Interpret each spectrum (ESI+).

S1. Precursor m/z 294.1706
294.1706;1.000 "C16H24NO4+ precursor", 262.1288;0.147, 244.1184;0.046, 121.0287;0.040 "C7H5O2+", 162.0763;0.034 "C6H12NO4+", 85.0287;0.031 "C4H5O2+", 172.0970;0.029 "C8H14NO3+", 250.1648;0.026, 99.0442;0.024 "C5H7O2+", 124.0758;0.024 "C7H10NO+", 83.0495;0.023 "C5H7O+", 111.0443;0.022 "C6H7O2+", 181.0495;0.021 "C9H9O4+", 277.1180;0.020, 276.1451;0.019, 126.0548;0.019 "C6H8NO2+", 160.0970;0.019 "C7H14NO3+", 87.0440;0.018 "C4H7O2+", 110.0604;0.018 "C6H8NO+", 98.0603;0.017 "C5H8NO+", 152.0709;0.016 "C8H10NO2+", 101.0600;0.016 "C5H9O2+"
Result: Best ion formula, uncertain: C16H24NO4+. Observed at 0.8 min.

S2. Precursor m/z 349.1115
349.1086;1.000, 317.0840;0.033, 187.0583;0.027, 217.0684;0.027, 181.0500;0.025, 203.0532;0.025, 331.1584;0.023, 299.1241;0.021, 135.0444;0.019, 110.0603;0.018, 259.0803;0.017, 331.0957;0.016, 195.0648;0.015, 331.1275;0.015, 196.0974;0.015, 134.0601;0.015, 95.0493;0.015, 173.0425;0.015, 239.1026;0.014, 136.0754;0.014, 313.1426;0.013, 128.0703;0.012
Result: Mass differences fit C5H8O4 to 217.0684, C6H10O4 to 203.0532, C6H10O5 to 187.0583. Fragments with one fitting formula: 110.0603 C6H8NO+, 95.0493 C6H7O+. Observed at 0.8 min.

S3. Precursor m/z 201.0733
201.0738;1.000 "C7H14NaO5+ precursor", 109.0650;0.147 "C7H9O+ (H5NaO4 lost)", 183.1022;0.142, 95.0855;0.128, 95.0493;0.122 "C6H7O+", 137.0962;0.114, 81.0701;0.112 "C6H9+", 186.0344;0.112, 123.0806;0.112, 137.0599;0.108, 111.0442;0.100 "C6H7O2+ (CH7NaO3 lost)", 109.1014;0.095, 165.0914;0.094, 101.0598;0.094 "C5H9O2+", 97.0648;0.090 "C6H9O+", 98.9842;0.087, 155.1067;0.084, 141.0553;0.082 "C7H9O3+ (H5NaO2 lost)", 141.0914;0.074, 129.0547;0.073 "C6H9O3+ (CH5NaO2 lost)", 139.0755;0.073, 93.0699;0.072 "C7H9+"
Result: Likely formula C7H14O5 ([M+Na]+, ion C7H14NaO5+). A better scan would help confirm this. Observed at 0.9 min.

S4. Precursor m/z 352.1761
352.1772;1.000 "C18H26NO6+ precursor", 160.0971;0.123 "C7H14NO3+", 320.1721;0.092, 335.1242;0.087, 174.1129;0.084 "C8H16NO3+", 85.0286;0.080 "C4H5O2+", 86.0966;0.076 "C5H12N+", 115.0392;0.068 "C5H7O3+", 334.1307;0.062, 97.0285;0.060 "C5H5O2+", 83.0494;0.059 "C5H7O+", 99.0443;0.057 "C5H7O2+", 101.0598;0.047 "C5H9O2+", 113.0598;0.044 "C6H9O2+", 143.0704;0.042 "C7H11O3+", 87.0442;0.042 "C4H7O2+", 98.0602;0.041 "C5H8NO+", 334.1683;0.039, 95.0492;0.036 "C6H7O+", 307.1286;0.035, 128.0706;0.033 "C6H10NO2+", 276.1812;0.033
Result: Best ion formula, uncertain: C18H26NO6+. A better scan would help confirm this. Observed at 0.8 min.

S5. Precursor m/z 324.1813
324.1806;1.000 "C17H26NO5+ precursor", 292.1400;0.107, 138.1279;0.068, 130.0865;0.064, 192.1385;0.033 "C12H18NO+", 307.1280;0.028, 274.1292;0.026, 87.0443;0.024 "C4H7O2+", 116.0708;0.023, 146.0814;0.022, 306.1564;0.021, 160.0971;0.017 "C7H14NO3+", 98.0602;0.016, 164.9209;0.015, 88.0759;0.015, 144.1024;0.015, 84.0446;0.014, 111.0444;0.012 "C6H7O2+", 85.0286;0.012 "C4H5O2+", 99.0442;0.012 "C5H7O2+", 260.1117;0.011, 113.0600;0.010 "C6H9O2+"
Result: Best ion formula, uncertain: C17H26NO5+. A better scan would help confirm this. Observed at 0.7 min.

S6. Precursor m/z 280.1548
280.1554;1.000 "C15H22NO4+ precursor", 248.1131;0.139, 230.1024;0.057, 262.1048;0.036, 138.1275;0.025 "C9H16N+", 262.1466;0.025, 220.1329;0.024 "C13H18NO2+ (C2H4O2 lost)", 212.0924;0.024 "C10H14NO4+ (C5H8 lost)", 126.0550;0.023 "C6H8NO2+", 87.0442;0.022 "C4H7O2+", 170.0813;0.022 "C8H12NO3+", 111.0443;0.021 "C6H7O2+", 144.0659;0.021 "C6H10NO3+", 97.0284;0.019 "C5H5O2+", 152.0711;0.019 "C8H10NO2+", 234.1114;0.018, 85.0287;0.016 "C4H5O2+", 110.0603;0.016 "C6H8NO+", 99.0441;0.016 "C5H7O2+", 124.0761;0.016 "C7H10NO+", 128.0708;0.016 "C6H10NO2+", 206.1160;0.015
Result: Ion formula C15H22NO4+; adduct and structure open. A better scan would help confirm this. Observed at 0.9 min.

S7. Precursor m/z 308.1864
308.1860;1.000 "C17H26NO4+ precursor", 162.1127;0.029 "C7H16NO3+", 291.1339;0.028, 290.1406;0.025, 276.1445;0.023, 290.1759;0.020 "C17H24NO3+ (H2O lost)", 290.1044;0.017, 99.0442;0.011 "C5H7O2+", 111.0443;0.011 "C6H7O2+", 248.1296;0.010, 85.0285;0.008 "C4H5O2+", 126.0552;0.008 "C6H8NO2+", 138.0550;0.008 "C7H8NO2+", 262.1443;0.008 "C15H20NO3+ (C2H6O lost)", 136.0761;0.008 "C8H10NO+", 262.1057;0.008, 152.0710;0.007 "C8H10NO2+", 176.0918;0.007 "C7H14NO4+", 110.0602;0.007 "C6H8NO+", 100.0760;0.007 "C5H10NO+", 98.0601;0.007 "C5H8NO+", 262.1806;0.007 "C16H24NO2+ (CH2O2 lost)"
Result: Best ion formula, uncertain: C17H26NO4+. A better scan would help confirm this. Observed at 0.7 min.

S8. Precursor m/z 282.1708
282.1714;1.000 "C15H24NO4+ precursor", 264.1201;0.051, 246.1331;0.020, 222.1488;0.019 "C13H20NO2+ (C2H4O2 lost)", 208.1332;0.018 "C12H18NO2+ (C3H6O2 lost)", 264.1621;0.016, 236.1282;0.014 "C13H18NO3+ (C2H6O lost)", 204.1023;0.014 "C12H14NO2+ (C3H10O2 lost)", 164.9206;0.013, 246.1129;0.013, 265.1203;0.011, 220.1333;0.010 "C13H18NO2+ (C2H6O2 lost)", 236.1643;0.009 "C14H22NO2+ (CH2O2 lost)", 178.0860;0.009 "C10H12NO2+", 218.1173;0.009 "C13H16NO2+ (C2H8O2 lost)", 84.0809;0.008 "C5H10N+", 250.1071;0.008, 264.0879;0.008, 194.1181;0.007 "C11H16NO2+ (C4H8O2 lost)", 97.0284;0.007 "C5H5O2+", 176.1066;0.007 "C11H14NO+", 95.0856;0.006 "C7H11+"
Result: Best ion formula, uncertain: C15H24NO4+. Observed at 0.7 min.

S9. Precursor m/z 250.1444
250.1452;1.000 "C14H20NO3+ precursor", 232.1347;0.046, 232.0974;0.045, 190.1226;0.022 "C12H16NO+ (C2H4O2 lost)", 176.1070;0.021 "C11H14NO+ (C3H6O2 lost)", 218.1030;0.017, 232.1527;0.016, 206.1172;0.014 "C12H16NO2+ (C2H4O lost)", 126.0551;0.014 "C6H8NO2+", 204.1019;0.013 "C12H14NO2+ (C2H6O lost)", 204.1382;0.012 "C13H18NO+ (CH2O2 lost)", 138.0550;0.012 "C7H8NO2+", 190.0856;0.009 "C11H12NO2+ (C3H8O lost)", 218.1194;0.009, 200.0924;0.008, 182.0815;0.007 "C9H12NO3+ (C5H8 lost)", 162.0913;0.007 "C10H12NO+ (C4H8O2 lost)", 146.0958;0.007 "C10H12N+", 168.0654;0.007 "C8H10NO3+ (C6H10 lost)", 172.1128;0.007 "C12H14N+ (C2H6O3 lost)", 86.0602;0.007 "C4H8NO+", 111.0442;0.007 "C6H7O2+"
Result: Ion formula C14H20NO3+; adduct and structure open. Observed at 0.7 min.

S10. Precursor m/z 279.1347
279.1359;1.000 "C14H19N2O4+ precursor", 261.1242;0.143 "C14H17N2O3+ (H2O lost)", 149.0234;0.044 "C8H5O3+", 247.1090;0.041 "C13H15N2O3+ (CH4O lost)", 262.1068;0.029 "C14H16NO4+ (NH3 lost)", 235.1446;0.029 "C13H19N2O2+ (CO2 lost)", 261.1490;0.026, 164.9206;0.026, 95.0492;0.026 "C6H7O+", 147.0919;0.025 "C9H11N2+", 111.0443;0.024 "C6H7O2+", 156.9545;0.024, 97.0284;0.022 "C5H5O2+", 127.0393;0.021 "C6H7O3+", 173.0957;0.020 "C12H13O+", 229.0971;0.019 "C13H13N2O2+ (CH6O2 lost)", 166.9168;0.018, 99.0442;0.017 "C5H7O2+", 87.0442;0.017 "C4H7O2+", 131.0859;0.017 "C10H11+", 119.0859;0.016 "C9H11+", 201.1274;0.016
Result: Ion formula C14H19N2O4+; adduct and structure open. A better scan would help confirm this. Observed at 0.8 min.

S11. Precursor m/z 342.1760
85.0286;1.000 "C4H5O2+", 87.0442;0.798 "C4H7O2+", 127.0392;0.686 "C6H7O3+", 307.1183;0.581, 325.1299;0.484, 111.0440;0.482 "C6H7O2+", 307.1540;0.469, 97.0285;0.448 "C5H5O2+", 129.0548;0.412 "C6H9O3+", 83.0492;0.393 "C5H7O+", 325.1650;0.385, 99.0441;0.377 "C5H7O2+", 115.0390;0.365 "C5H7O3+", 261.1489;0.333, 289.1443;0.293, 145.0500;0.286 "C6H9O4+", 279.1241;0.279, 324.1125;0.270, 219.1014;0.243, 289.1078;0.240, 169.0496;0.232 "C8H9O4+", 191.1068;0.232 "C12H15O2+"
Result: Likely formula C13H24O9 ([M+NH4]+, ion C13H28NO9+). A better scan would help confirm this. Observed at 0.9 min.

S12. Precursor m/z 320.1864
320.1865;1.000 "C18H26NO4+ precursor", 302.1414;0.031, 230.1545;0.029 "C15H20NO+ (C3H6O3 lost)", 206.0499;0.021, 302.1759;0.019 "C18H24NO3+ (H2O lost)", 246.1500;0.019 "C15H20NO2+ (C3H6O2 lost)", 258.1491;0.018 "C16H20NO2+ (C2H6O2 lost)", 276.1619;0.012, 267.0852;0.010, 302.1068;0.009, 95.0491;0.009 "C6H7O+", 285.0970;0.009, 274.1453;0.009, 303.1020;0.008, 176.1436;0.008 "C12H18N+", 99.0444;0.008 "C5H7O2+", 284.1306;0.007, 202.1232;0.007 "C13H16NO+", 164.1440;0.007 "C11H18N+", 138.0553;0.007 "C7H8NO2+", 256.1342;0.007 "C16H18NO2+ (C2H8O2 lost)", 249.0762;0.007
Result: Best ion formula, uncertain: C18H26NO4+. A better scan would help confirm this. Observed at 0.7 min.

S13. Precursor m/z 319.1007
319.1008;1.000 "C11H20NaO9+ precursor", 287.0743;0.098 "C10H16NaO8+ (CH4O lost)", 187.0582;0.058 "C6H12NaO5+", 301.1468;0.028, 301.0880;0.024, 301.1183;0.024, 215.0837;0.022, 111.0445;0.020 "C6H7O2+", 201.0749;0.020, 287.1266;0.017, 109.0652;0.017 "C7H9O+", 125.0604;0.016 "C7H9O2+", 173.0429;0.016 "C5H10NaO5+", 95.0496;0.015 "C6H7O+", 128.0713;0.015, 93.0703;0.015 "C7H9+", 275.1404;0.015, 137.0603;0.014 "C8H9O2+", 83.0497;0.014 "C5H7O+", 110.0605;0.014, 199.1112;0.014, 157.1017;0.013
Result: Best ion formula, uncertain: C11H20NaO9+. A better scan would help confirm this. Observed at 0.8 min.

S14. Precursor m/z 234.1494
234.1491;1.000 "C14H20NO2+ precursor", 216.1027;0.042, 188.1070;0.023 "C12H14NO+ (C2H6O lost)", 216.1385;0.022 "C14H18NO+ (H2O lost)", 174.1278;0.013 "C12H16N+ (C2H4O2 lost)", 199.0970;0.012, 202.1230;0.012 "C13H16NO+ (CH4O lost)", 206.1175;0.009 "C12H16NO2+ (C2H4 lost)", 136.0217;0.009, 217.1070;0.008, 188.1428;0.008 "C13H18N+ (CH2O2 lost)", 190.1230;0.007 "C12H16NO+ (C2H4O lost)", 146.0965;0.007 "C10H12N+ (C4H8O2 lost)", 160.1126;0.007 "C11H14N+ (C3H6O2 lost)", 181.0863;0.007, 216.1730;0.006, 173.0831;0.006 "C11H11NO+•", 167.0704;0.006, 174.0900;0.006, 99.0443;0.005 "C5H7O2+"
Result: Ion formula C14H20NO2+; adduct and structure open. Observed at 0.7 min.

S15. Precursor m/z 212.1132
85.0286;1.000 "C4H5O2+", 127.0391;0.716 "C6H7O3+ (CH11NO3 lost)", 145.0497;0.617 "C6H9O4+ (CH9NO2 lost)", 91.0391;0.392 "C3H7O3+", 163.0603;0.314 "C6H11O5+ (CH7NO lost)", 97.0285;0.279 "C5H5O2+", 99.0441;0.163 "C5H7O2+", 194.0649;0.148, 126.0915;0.089, 87.0442;0.085 "C4H7O2+", 159.0655;0.071 "C7H11O4+ (2 H2O + NH3 lost)", 176.0562;0.064, 194.0809;0.050, 89.0598;0.043 "C4H9O2+", 195.1231;0.037, 120.0477;0.035, 109.0285;0.034, 177.0764;0.034, 115.0390;0.034, 103.0392;0.031
Result: Tentatively Methyl beta-galactoside, COC1OC(CO)C(O)C(O)C1O or a related isomer (C7H14O6, [M+NH4]+). Observed at 0.8 min.
Chance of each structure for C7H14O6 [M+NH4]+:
- Methyl beta-galactoside, COC1OC(CO)C(O)C(O)C1O: 0.50
- 1-(5-hydroxy-4-methoxy-1,3-dioxan-2-yl)ethane-1,2-diol, COC1OC(C(O)CO)OCC1O: 0.11
- none of these: 0.39

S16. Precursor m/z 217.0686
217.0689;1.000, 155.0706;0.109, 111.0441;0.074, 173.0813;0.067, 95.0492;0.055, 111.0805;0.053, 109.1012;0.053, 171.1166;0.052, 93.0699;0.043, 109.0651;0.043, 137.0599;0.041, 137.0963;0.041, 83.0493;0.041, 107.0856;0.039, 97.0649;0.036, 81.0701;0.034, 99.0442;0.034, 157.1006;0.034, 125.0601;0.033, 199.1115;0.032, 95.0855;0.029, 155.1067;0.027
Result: Best ion formula, uncertain: C7H14NaO6+. A better scan would help confirm this. Observed at 0.9 min.

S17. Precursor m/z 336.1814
336.1812;1.000 "C18H26NO5+ precursor", 318.1392;0.033, 318.1723;0.032, 176.0923;0.027 "C7H14NO4+", 319.1292;0.023, 160.0972;0.018 "C7H14NO3+", 162.1127;0.012 "C7H16NO3+", 110.0601;0.012 "C6H8NO+", 276.1259;0.012, 292.1609;0.012, 290.1406;0.012, 101.0596;0.011 "C5H9O2+", 138.0547;0.010 "C7H8NO2+", 190.1076;0.010 "C8H16NO4+", 166.1229;0.010 "C10H16NO+", 291.1347;0.010, 111.0441;0.009 "C6H7O2+", 97.0286;0.009 "C5H5O2+", 83.0495;0.009 "C5H7O+", 301.1202;0.009, 140.0708;0.009 "C7H10NO2+", 128.0708;0.009 "C6H10NO2+"
Result: Likely formula C18H25NO5 ([M+H]+, ion C18H26NO5+). A better scan would help confirm this. Observed at 0.7 min.

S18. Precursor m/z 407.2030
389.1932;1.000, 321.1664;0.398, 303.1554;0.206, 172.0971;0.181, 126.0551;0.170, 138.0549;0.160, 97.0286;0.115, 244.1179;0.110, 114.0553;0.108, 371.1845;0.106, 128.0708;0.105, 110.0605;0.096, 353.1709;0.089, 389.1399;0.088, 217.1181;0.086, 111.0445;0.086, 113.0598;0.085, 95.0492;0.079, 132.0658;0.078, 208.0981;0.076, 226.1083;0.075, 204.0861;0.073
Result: Mass differences fit H2O to 389.1932. Candidate ion formulas, none certain: C17H31N2O9+ 0.87. Top candidate: [M+H]+ of C17H30N2O9. Assuming C17H31N2O9+: assigned ions: 389.1932 C17H29N2O8+, 353.1709 C17H25N2O6+, 321.1664 C13H25N2O7+, 303.1554 C13H23N2O6+, 244.1179 C11H18NO5+, 226.1083 C11H16NO4+, 217.1181 C9H17N2O4+, 204.0861 C8H14NO5+, 172.0971 C8H14NO3+, 138.0549 C7H8NO2+, 132.0658 C5H10NO3+, 128.0708 C6H10NO2+, 126.0551 C6H8NO2+, 114.0553 C5H8NO2+, 113.0598 C6H9O2+, 111.0445 C6H7O2+, 110.0605 C6H8NO+, 97.0286 C5H5O2+, 95.0492 C6H7O+. Observed at 0.8 min.

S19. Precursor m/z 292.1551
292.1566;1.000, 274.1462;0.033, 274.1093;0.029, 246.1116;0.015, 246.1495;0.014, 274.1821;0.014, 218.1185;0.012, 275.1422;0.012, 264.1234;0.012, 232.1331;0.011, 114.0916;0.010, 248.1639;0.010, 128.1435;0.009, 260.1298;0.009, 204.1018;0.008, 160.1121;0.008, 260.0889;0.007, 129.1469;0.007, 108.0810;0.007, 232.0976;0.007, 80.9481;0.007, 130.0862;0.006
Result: Mass differences fit C2H4 to 264.1234, CH4O to 260.1298, CH2O2 to 246.1495, C2H4O2 to 232.1331. Fragments with one fitting formula: 160.1121 C11H14N+, 130.0862 C6H12NO2+, 128.1435 C8H18N+, 114.0916 C6H12NO+, 108.0810 C7H10N+. Observed at 0.7 min.

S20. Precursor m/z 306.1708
306.1709;1.000 "C17H24NO4+ precursor", 288.1609;0.023, 288.1258;0.022, 274.1458;0.015, 96.0809;0.012 "C6H10N+", 246.1482;0.009 "C15H20NO2+ (C2H4O2 lost)", 95.0494;0.009 "C6H7O+", 271.0810;0.009, 289.1205;0.008, 156.9539;0.008, 225.0752;0.008, 260.1294;0.007 "C15H18NO3+ (C2H6O lost)", 164.9207;0.007, 262.1448;0.007 "C15H20NO3+ (C2H4O lost)", 253.0705;0.007, 232.1344;0.007 "C14H18NO2+ (C3H6O2 lost)", 288.1969;0.007, 260.1659;0.006, 246.1134;0.006 "C14H16NO3+ (C3H8O lost)", 93.0701;0.006 "C7H9+", 262.1809;0.006 "C16H24NO2+ (CO2 lost)", 289.1552;0.006
Result: Ion formula C17H24NO4+; adduct and structure open. Observed at 0.7 min.

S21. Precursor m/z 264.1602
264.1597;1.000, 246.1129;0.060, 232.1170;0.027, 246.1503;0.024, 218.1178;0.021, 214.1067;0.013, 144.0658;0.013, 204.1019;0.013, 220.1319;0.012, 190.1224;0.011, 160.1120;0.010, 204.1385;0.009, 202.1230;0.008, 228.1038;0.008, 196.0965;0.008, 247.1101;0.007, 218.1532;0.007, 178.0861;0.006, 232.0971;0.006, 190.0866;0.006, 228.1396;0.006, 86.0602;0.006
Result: Best ion formula, uncertain: C15H22NO3+. Observed at 0.7 min.

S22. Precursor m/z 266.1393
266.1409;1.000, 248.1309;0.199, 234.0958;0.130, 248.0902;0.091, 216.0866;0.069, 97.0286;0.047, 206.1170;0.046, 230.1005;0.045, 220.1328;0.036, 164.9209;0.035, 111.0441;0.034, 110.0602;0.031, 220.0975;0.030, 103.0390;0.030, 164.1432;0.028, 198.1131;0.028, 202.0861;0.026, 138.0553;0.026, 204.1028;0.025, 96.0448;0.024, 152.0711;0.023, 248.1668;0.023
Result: Mass differences fit CH2O2 to 220.1328, C2H6O to 220.0975. Fragments with one fitting formula: 164.1432 C11H18N+, 152.0711 C8H10NO2+, 138.0553 C7H8NO2+, 111.0441 C6H7O2+, 110.0602 C6H8NO+, 103.0390 C4H7O3+, 97.0286 C5H5O2+, 96.0448 C5H6NO+. Observed at 0.8 min.

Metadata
Source given for the study: environmental samples
MS platform: Q Exactive
Study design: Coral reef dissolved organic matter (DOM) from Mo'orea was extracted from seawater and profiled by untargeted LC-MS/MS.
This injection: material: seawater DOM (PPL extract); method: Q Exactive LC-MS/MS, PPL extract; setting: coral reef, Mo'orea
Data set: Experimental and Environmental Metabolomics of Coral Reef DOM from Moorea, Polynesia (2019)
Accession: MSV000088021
